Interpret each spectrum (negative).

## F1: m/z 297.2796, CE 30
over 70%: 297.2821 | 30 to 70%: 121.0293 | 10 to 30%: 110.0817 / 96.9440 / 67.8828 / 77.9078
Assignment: Ion formula probably C19H37O2-. The spectrum may be mixed. RT = 1576 s

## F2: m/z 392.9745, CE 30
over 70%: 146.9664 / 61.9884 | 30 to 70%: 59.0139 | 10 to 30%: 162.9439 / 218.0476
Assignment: Likely salt cluster ion: C6H9N2O12Na4-. This scan alone may not settle the call. (p = 0.92) The spectrum may be mixed. RT = 1576 s

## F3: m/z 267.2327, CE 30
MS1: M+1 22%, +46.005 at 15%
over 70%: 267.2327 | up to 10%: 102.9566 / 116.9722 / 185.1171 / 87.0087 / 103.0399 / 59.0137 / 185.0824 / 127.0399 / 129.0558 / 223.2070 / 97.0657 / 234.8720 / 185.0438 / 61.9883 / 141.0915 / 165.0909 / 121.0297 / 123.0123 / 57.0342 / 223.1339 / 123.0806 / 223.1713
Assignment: Ion formula probably C17H31O2-. RT = 1576 s

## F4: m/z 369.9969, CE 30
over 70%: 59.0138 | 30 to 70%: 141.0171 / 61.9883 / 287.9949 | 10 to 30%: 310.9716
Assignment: Ion formula probably C13H6F6NO3S-. This scan alone may not settle the call. (p = 0.77) The spectrum may be mixed. RT = 1576 s.
Fragment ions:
- 59.0138 = C2H3O2-
- 287.9949 = C11H5F3NO3S- (C2HF3 lost)

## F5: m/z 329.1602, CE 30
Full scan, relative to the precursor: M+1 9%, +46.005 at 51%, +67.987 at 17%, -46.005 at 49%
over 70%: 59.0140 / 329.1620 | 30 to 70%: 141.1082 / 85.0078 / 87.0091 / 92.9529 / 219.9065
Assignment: Ion formula probably C16H25O7-. This scan alone may not settle the call. RT = 1576 s

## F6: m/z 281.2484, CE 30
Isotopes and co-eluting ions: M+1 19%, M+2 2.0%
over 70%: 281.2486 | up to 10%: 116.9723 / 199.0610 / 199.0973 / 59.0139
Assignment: Ion formula probably C18H33O2-. This scan alone may not settle the call. RT = 1577 s

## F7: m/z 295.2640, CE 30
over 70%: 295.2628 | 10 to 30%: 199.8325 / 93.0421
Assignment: Ion formula probably C19H35O2-. This scan alone may not settle the call. The spectrum may be mixed. RT = 1577 s

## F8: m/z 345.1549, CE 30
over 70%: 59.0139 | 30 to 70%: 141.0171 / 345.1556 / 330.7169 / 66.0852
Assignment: Ion formula probably C16H25O8-. This scan alone may not settle the call. The spectrum may be mixed. RT = 1577 s

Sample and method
Source: Caenorhabditis elegans
Instrument: Thermo Orbitrap ID-X Tribrid
Study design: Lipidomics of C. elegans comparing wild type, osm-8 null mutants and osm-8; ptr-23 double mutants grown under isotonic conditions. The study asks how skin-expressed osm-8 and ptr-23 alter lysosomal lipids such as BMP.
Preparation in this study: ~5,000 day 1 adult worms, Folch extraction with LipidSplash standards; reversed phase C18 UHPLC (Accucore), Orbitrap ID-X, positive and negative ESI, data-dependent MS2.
Method: negative mode lipidomics, C18
Genotype: osm-8(dr170) mutant
Time: day 1 adult
Medium: NGM plates with OP50, 51 mM NaCl
Material: whole worms (day 1 adults)
Study: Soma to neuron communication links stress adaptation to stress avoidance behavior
